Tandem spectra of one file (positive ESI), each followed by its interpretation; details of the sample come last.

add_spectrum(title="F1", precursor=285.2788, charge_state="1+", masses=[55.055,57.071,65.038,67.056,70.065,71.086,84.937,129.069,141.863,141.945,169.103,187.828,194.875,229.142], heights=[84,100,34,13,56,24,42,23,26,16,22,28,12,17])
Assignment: Fragments with one fitting formula: 71.086 C5H11+, 70.065 C4H8N+, 65.038 C5H5+, 57.071 C4H9+, 55.055 C4H7+. RT = 183 s

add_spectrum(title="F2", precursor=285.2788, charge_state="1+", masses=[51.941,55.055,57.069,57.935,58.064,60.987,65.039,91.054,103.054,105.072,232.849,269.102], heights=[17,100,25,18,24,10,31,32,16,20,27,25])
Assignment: C18H37O2+; most likely C18H36O2 as [M+H]+. No structure assigned. RT = 184 s

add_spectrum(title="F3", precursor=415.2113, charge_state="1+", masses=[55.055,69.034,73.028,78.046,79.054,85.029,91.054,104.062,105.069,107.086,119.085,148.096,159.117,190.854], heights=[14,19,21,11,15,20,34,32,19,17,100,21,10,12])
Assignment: Tentative composition C24H31O6+. RT = 184 s.
Peaks:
- 55.055 C4H7+
- 69.034 C4H5O+
- 73.028 C3H5O2+
- 78.046 C6H6+•
- 79.054 C6H7+
- 85.029 C4H5O2+
- 91.054 C7H7+
- 104.062 C8H8+•
- 105.069 C8H9+
- 107.086 C8H11+
- 119.085 C9H11+
- 159.117 C12H15+
Ranked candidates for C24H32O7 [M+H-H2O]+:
- 0.30 Schizandrin, COc1cc2c(c(OC)c1OC)-c1c(cc(OC)c(OC)c1OC)CC(C)(O)C(C)C2
- 0.70 not listed

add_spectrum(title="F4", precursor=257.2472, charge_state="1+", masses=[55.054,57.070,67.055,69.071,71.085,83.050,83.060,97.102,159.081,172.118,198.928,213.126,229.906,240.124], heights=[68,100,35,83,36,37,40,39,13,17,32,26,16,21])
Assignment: C16H33O2+; most likely C16H32O2 as [M+H]+. No structure assigned. Class: Fatty Acyls. RT = 184 s.
Peaks:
- 55.054 C4H7+
- 57.070 C4H9+
- 67.055 C5H7+
- 69.071 C5H9+
- 71.085 C5H11+
- 83.050 C5H7O+
Ranked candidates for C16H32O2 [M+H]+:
- 0.30 Palmitic acid, CCCCCCCCCCCCCCCC(=O)O
- 0.70 not listed

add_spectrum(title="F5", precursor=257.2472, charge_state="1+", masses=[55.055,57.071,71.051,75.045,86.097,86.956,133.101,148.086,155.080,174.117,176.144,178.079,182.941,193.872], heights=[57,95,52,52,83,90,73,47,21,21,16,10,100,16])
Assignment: Fragments with one fitting formula: 55.055 C4H7+. RT = 184 s

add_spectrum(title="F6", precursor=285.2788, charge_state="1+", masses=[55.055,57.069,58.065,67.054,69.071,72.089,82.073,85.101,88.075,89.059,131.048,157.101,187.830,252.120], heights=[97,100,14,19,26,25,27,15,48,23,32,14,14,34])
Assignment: C18H37O2+; most likely C18H36O2 as [M+H]+. No structure assigned. RT = 185 s.
Peaks:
- 55.055 C4H7+
- 57.069 C4H9+
- 67.054 C5H7+
- 69.071 C5H9+
- 85.101 C6H13+
Ranked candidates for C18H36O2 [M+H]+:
- 0.44 stearic acid, CCCCCCCCCCCCCCCCCC(=O)O
- 0.56 not listed

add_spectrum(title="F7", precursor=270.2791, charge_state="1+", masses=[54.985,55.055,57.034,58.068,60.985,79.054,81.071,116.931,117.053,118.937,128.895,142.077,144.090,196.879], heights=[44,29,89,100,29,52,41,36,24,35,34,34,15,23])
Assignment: The ion is C17H36NO+. This scan alone may not settle the call. Some main peaks are unassigned, so the spectrum may be mixed. RT = 186 s

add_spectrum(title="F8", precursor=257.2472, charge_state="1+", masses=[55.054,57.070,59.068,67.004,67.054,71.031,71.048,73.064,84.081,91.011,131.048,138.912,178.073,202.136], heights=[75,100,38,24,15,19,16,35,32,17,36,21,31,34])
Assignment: Fragments with one fitting formula: 57.070 C4H9+, 55.054 C4H7+. RT = 187 s

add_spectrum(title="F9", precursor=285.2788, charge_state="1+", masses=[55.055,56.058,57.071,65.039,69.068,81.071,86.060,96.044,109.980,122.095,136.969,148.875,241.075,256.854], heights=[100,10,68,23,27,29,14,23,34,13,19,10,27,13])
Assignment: [M+H]+ of C18H36O2; a weak lead is stearic acid, CCCCCCCCCCCCCCCCCC(=O)O or something close to it. RT = 187 s

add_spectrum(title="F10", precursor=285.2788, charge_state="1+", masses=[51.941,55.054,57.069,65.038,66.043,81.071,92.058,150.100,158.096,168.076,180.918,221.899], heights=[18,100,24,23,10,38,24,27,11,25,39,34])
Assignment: C18H37O2+; most likely C18H36O2 as [M+H]+. No structure assigned. RT = 187 s

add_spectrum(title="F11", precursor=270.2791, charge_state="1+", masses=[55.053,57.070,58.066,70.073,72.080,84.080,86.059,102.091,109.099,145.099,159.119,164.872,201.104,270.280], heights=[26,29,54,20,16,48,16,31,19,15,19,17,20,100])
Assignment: Tentative composition C17H36NO+. RT = 187 s.
Peaks:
- 55.053 C4H7+
- 57.070 C4H9+
- 58.066 C3H8N+
- 72.080 C4H10N+
- 84.080 C5H10N+
- 86.059 C4H8NO+
- 102.091 C5H12NO+
- 270.280 precursor

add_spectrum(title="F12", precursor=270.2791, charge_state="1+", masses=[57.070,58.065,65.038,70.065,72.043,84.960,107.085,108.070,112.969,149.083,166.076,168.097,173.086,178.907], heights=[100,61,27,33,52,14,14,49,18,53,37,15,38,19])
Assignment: Tentative composition C17H36NO+. Some main peaks are unassigned, so the spectrum may be mixed. RT = 187 s

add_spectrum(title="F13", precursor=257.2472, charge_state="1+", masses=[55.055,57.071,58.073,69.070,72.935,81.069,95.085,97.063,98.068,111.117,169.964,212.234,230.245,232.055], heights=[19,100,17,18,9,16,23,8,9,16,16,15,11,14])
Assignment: C16H33O2+; most likely C16H32O2 as [M+H]+. No structure assigned. RT = 188 s

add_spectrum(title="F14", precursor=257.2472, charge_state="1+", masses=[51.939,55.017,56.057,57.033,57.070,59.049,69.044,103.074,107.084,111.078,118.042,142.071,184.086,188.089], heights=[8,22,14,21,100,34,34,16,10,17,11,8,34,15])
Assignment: C16H33O2+; most likely C16H32O2 as [M+H]+. No structure assigned. RT = 188 s.
Peaks:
- 55.017 C3H3O+
- 57.033 C3H5O+
- 57.070 C4H9+
- 59.049 C3H7O+
Ranked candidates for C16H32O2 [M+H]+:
- 0.39 Methyl pentadecanoate, CCCCCCCCCCCCCCC(=O)OC
- 0.12 Hexyl decanoate, CCCCCCCCCC(=O)OCCCCCC
- 0.49 not listed

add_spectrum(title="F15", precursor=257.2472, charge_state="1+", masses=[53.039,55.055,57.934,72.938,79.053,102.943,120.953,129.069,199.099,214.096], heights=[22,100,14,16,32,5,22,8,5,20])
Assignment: Tentative composition C16H33O2+. RT = 188 s.
Peaks:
- 53.039 C4H5+
- 55.055 C4H7+
Ranked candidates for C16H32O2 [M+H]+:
- 0.11 Palmitic acid, CCCCCCCCCCCCCCCC(=O)O
- 0.03 CCCCC(CC)COCC1(CC)OC1CCC (in silico)
- 0.86 not listed

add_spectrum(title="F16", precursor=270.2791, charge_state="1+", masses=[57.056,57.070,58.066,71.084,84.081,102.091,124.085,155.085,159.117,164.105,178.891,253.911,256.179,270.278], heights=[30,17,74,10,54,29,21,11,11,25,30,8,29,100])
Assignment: Tentative composition C17H36NO+. RT = 188 s.
Peaks:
- 57.070 C4H9+
- 58.066 C3H8N+
- 84.081 C5H10N+
- 102.091 C5H12NO+
- 270.278 precursor

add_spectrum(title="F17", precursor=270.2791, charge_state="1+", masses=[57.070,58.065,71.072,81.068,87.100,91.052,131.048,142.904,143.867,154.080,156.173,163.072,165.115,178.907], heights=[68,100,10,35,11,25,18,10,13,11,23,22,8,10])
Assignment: Tentative composition C17H36NO+. RT = 188 s

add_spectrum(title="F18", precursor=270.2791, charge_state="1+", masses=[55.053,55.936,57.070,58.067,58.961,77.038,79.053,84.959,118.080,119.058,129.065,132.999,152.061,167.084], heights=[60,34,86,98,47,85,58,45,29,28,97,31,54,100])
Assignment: Tentative composition C17H36NO+. Some main peaks are unassigned, so the spectrum may be mixed. RT = 188 s

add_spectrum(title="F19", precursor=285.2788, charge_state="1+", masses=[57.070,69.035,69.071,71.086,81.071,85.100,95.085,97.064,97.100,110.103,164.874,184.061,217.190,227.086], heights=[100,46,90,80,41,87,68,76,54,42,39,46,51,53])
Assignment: A weak lead: FA 18:0, C18H36O2, [M+H]+. RT = 189 s

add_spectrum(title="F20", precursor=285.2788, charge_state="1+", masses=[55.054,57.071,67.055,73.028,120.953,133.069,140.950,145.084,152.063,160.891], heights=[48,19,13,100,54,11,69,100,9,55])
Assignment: C18H37O2+; most likely C18H36O2 as [M+H]+. No structure assigned. Some main peaks are unassigned, so the spectrum may be mixed. RT = 189 s

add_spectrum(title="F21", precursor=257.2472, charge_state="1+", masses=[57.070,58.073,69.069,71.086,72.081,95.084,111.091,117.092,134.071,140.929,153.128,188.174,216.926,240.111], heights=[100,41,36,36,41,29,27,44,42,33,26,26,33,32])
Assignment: C16H33O2+; most likely C16H32O2 as [M+H]+. No structure assigned. RT = 190 s

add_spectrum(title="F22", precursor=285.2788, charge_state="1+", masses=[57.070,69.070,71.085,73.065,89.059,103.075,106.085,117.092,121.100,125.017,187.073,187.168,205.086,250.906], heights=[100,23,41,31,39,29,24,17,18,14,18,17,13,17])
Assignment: C18H37O2+; most likely C18H36O2 as [M+H]+. No structure assigned. RT = 190 s.
Peaks:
- 57.070 C4H9+
- 69.070 C5H9+
- 71.085 C5H11+
- 73.065 C4H9O+
- 103.075 C5H11O2+
- 187.168 C11H23O2+
Ranked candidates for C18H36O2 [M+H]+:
- 0.24 stearic acid, CCCCCCCCCCCCCCCCCC(=O)O
- 0.04 Butyl myristate, CCCCCCCCCCCCCC(=O)OCCCC
- 0.03 Palmityl acetate, CCCCCCCCCCCCCCCCOC(C)=O
- 0.69 not listed

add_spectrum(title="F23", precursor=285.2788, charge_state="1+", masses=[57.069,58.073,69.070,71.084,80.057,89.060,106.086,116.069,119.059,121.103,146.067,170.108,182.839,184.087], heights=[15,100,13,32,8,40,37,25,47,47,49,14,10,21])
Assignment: C18H37O2+; most likely C18H36O2 as [M+H]+. No structure assigned. Some main peaks are unassigned, so the spectrum may be mixed. RT = 190 s

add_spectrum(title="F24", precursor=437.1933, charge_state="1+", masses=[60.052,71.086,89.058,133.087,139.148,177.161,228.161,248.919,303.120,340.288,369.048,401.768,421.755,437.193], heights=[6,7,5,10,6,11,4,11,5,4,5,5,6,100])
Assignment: Tentative composition C24H30NaO6+. This scan alone may not settle the call. RT = 191 s

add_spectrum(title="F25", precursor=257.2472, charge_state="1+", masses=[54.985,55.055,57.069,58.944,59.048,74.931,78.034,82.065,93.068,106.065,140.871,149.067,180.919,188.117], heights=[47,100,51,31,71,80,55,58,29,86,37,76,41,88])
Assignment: Tentative composition C16H33O2+. Some main peaks are unassigned, so the spectrum may be mixed. RT = 191 s

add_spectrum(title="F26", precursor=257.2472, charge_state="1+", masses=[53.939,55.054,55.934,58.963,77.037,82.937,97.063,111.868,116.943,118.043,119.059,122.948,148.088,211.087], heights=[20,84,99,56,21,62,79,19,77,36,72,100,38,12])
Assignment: The ion is C16H33O2+. This scan alone may not settle the call. Some main peaks are unassigned, so the spectrum may be mixed. RT = 191 s

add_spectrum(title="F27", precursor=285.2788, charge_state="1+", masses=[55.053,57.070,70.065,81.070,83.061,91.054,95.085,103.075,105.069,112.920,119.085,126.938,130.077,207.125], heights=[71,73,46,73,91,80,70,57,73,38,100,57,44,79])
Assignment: Fragments with one fitting formula: 83.061 C4H7N2+, 81.070 C6H9+, 70.065 C4H8N+, 57.070 C4H9+, 55.053 C4H7+. RT = 192 s

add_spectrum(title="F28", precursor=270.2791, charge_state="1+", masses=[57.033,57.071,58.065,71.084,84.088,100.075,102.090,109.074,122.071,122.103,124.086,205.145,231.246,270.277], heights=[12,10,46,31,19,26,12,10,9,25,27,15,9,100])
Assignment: The ion is C17H36NO+. This scan alone may not settle the call. RT = 192 s

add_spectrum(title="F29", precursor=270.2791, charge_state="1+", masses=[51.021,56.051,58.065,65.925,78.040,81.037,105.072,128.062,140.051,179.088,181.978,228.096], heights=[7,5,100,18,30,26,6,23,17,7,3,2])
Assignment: Tentative composition C17H36NO+. RT = 192 s

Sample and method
Acquired on: 6545 Q-TOF LC/MS
Sample metadata: run type: blank; method: Agilent 6545 Q-TOF LC/MS
Project: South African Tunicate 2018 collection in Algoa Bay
